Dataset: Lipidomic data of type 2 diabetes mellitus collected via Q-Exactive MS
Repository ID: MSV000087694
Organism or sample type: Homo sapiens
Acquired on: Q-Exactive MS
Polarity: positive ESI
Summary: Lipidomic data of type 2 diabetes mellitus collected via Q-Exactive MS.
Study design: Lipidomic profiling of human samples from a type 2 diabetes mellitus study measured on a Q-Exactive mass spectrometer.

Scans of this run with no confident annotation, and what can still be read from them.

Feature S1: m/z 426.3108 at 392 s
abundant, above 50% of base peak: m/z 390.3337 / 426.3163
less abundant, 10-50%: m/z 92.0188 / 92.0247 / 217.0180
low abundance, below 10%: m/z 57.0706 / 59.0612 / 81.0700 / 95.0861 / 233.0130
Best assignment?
Small ions: 95.0861 C7H11+, 92.0247 C4H2N3+, 81.0700 C6H9+.

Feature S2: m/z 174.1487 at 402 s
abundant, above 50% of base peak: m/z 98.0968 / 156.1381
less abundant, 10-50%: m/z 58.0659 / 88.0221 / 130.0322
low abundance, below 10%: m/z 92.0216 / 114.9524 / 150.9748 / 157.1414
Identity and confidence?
Composition C9H20NO2+; not identified further. (p = 1.00).
Peak formulas, by exact mass: m/z 156.1381 C9H18NO+; m/z 98.0968 C6H12N+; m/z 58.0659 C3H8N+
Possible structures for C9H21NO3 [M+H-H2O]+ (probability): Triisopropanolamine, CC(O)CN(CC(C)O)CC(C)O, p=0.30; other, p=0.70

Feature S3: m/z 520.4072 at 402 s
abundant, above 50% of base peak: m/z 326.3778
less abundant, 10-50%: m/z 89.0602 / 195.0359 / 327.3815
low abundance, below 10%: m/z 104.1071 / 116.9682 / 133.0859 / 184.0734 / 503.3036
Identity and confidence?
Small ions: 133.0859 C6H13O3+, 89.0602 C4H9O2+.
